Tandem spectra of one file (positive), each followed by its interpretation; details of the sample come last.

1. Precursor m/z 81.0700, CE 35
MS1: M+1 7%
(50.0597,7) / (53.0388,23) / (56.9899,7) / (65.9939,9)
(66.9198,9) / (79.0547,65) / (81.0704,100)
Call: Ion formula probably C6H9+. Retention 111 s.

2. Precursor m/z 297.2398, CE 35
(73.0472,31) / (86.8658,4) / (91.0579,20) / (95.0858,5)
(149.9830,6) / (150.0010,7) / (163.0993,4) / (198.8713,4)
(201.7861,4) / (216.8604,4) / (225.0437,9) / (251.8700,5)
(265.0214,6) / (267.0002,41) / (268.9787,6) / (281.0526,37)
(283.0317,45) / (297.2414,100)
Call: The ion is C16H34NaO3+. Another ion of the same compound would help confirm this. Much of the strong signal is not assigned to this ion. The spectrum may be mixed. Retention 107 s.

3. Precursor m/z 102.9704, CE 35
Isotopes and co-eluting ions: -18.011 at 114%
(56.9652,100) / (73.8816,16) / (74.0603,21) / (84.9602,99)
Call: Reads as inorganic or metal-containing ion. This scan alone may not settle the call. (p = 0.78). Retention 110 s.

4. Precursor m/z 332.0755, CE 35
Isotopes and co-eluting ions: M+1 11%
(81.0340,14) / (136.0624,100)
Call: [M+H]+ of C10H14N5O6P, probably Deoxyadenosine monophosphate, Nc1ncnc2c1ncn2C1CC(O)C(COP(=O)(O)O)O1. (p = 0.88). Retention 110 s.
Peak formulas, by exact mass: 81.0340 = C5H5O+ | 136.0624 = C5H6N5+ protonated adenine
Chance of each structure for C10H14N5O6P [M+H]+: Deoxyadenosine monophosphate, Nc1ncnc2c1ncn2C1CC(O)C(COP(=O)(O)O)O1 0.88 | none of these 0.12

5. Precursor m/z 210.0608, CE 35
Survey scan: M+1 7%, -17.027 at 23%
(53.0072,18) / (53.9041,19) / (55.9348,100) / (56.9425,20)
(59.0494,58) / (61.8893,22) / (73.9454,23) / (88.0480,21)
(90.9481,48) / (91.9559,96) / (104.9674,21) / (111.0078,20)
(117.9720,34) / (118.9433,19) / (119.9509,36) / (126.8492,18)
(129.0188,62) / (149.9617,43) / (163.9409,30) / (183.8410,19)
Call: The ion is C6H12NO7+. This scan alone may not settle the call. Much of the strong signal is not assigned to this ion. Retention 108 s.

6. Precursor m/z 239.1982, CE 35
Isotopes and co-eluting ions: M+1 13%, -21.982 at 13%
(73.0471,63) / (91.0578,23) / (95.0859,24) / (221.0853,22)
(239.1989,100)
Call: Reads as siloxane background ion. This scan alone may not settle the call. (p = 0.93). Retention 107 s.

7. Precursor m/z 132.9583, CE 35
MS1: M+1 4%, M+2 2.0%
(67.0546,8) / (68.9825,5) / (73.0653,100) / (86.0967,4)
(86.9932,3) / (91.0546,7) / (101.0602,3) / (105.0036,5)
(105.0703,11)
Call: Not annotated. Retention 108 s.

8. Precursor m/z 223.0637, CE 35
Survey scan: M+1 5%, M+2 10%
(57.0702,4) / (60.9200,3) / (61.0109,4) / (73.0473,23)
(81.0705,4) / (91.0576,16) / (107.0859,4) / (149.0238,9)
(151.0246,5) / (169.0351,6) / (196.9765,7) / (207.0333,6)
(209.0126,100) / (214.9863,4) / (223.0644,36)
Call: Reads as metal adduct ion. (p = 0.55). Retention 109 s.

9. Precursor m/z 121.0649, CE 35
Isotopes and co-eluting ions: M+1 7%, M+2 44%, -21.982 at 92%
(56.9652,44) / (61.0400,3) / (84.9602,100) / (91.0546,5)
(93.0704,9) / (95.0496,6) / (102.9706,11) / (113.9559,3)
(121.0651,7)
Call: Ion formula probably C8H9O+. The call may need more than this one scan. Much of the strong signal is not assigned to this ion. Retention 111 s.

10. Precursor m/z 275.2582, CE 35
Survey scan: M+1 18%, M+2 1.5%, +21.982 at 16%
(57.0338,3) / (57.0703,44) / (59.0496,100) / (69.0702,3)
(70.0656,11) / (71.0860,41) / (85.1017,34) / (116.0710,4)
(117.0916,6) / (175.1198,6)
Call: Fragments with one fitting formula: 117.0916 C6H13O2+, 85.1017 C6H13+, 71.0860 C5H11+, 70.0656 C4H8N+, 59.0496 C3H7O+, 57.0703 C4H9+. Retention 109 s.

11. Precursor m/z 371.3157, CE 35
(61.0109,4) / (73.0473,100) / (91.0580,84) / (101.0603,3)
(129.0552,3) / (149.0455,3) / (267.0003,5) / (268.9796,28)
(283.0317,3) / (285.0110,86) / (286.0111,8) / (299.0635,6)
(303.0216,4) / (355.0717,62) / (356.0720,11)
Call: Ion formula probably C22H43O4+. The call may need more than this one scan. Much of the strong signal is not assigned to this ion. The spectrum may be mixed. Retention 109 s.

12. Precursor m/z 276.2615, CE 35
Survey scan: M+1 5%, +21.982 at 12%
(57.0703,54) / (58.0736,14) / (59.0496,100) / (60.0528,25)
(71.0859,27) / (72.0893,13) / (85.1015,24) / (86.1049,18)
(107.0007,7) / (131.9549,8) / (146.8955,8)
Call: Likely formula C16H34O3 ([M+H]+, ion C16H35O3+). The selected precursor is its M+1 isotope peak. (p = 0.92). Retention 110 s.

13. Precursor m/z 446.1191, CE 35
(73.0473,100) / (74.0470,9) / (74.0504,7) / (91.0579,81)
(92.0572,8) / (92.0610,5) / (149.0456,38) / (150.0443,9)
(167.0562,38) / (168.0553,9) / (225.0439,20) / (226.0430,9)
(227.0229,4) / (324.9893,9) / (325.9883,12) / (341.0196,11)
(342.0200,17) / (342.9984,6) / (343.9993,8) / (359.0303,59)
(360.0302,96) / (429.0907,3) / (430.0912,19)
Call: Reads as siloxane background ion. (p = 0.95). Retention 107 s.

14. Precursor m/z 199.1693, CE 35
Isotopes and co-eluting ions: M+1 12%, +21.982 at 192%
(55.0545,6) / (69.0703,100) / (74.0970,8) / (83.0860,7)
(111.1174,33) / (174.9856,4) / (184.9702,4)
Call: Likely formula C12H22O2 ([M+H]+, ion C12H23O2+). (p = 0.88). Retention 111 s.
Peak formulas, by exact mass: 55.0545 = C4H7+ (C8H16O2 lost) | 69.0703 = C5H9+ (C7H14O2 lost) | 83.0860 = C6H11+ (C6H12O2 lost) | 111.1174 = C8H15+ (C4H8O2 lost)

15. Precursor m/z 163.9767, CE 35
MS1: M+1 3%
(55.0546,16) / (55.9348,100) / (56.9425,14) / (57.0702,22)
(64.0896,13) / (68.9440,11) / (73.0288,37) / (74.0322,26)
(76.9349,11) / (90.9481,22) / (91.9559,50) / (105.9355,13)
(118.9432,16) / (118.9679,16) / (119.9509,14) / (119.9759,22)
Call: Reads as inorganic or metal-containing ion. (p = 0.80). Retention 107 s.

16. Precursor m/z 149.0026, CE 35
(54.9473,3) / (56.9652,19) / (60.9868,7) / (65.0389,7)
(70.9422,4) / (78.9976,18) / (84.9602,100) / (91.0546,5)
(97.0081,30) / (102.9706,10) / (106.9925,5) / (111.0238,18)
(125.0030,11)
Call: Reads as calcium adduct ion (CaC5H5N2O+). (p = 0.70) The spectrum may be mixed. Retention 108 s.

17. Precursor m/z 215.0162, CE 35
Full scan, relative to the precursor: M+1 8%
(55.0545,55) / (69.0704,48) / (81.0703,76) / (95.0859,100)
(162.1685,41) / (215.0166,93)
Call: The ion is C6H8NaO7+. Another ion of the same compound would help confirm this. Retention 108 s.

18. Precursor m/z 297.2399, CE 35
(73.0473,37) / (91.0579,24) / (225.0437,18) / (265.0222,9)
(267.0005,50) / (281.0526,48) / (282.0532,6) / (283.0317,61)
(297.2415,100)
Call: The ion is C16H34NaO3+. Another ion of the same compound would help confirm this. Much of the strong signal is not assigned to this ion. The spectrum may be mixed. Retention 111 s.

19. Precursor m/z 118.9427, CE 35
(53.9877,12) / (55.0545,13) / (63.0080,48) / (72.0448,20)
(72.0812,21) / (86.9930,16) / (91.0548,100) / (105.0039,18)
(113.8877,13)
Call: No confident match or formula. Retention 111 s.

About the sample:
Sample origin: Vibrio cholerae
Mass spectrometer: Thermo Fusion Orbitrap
Strain: N16961 background
Method: rp pos
Genotype: wild type
Material: bacterial cells
Sample: sample source: Bacterial origin
Dataset: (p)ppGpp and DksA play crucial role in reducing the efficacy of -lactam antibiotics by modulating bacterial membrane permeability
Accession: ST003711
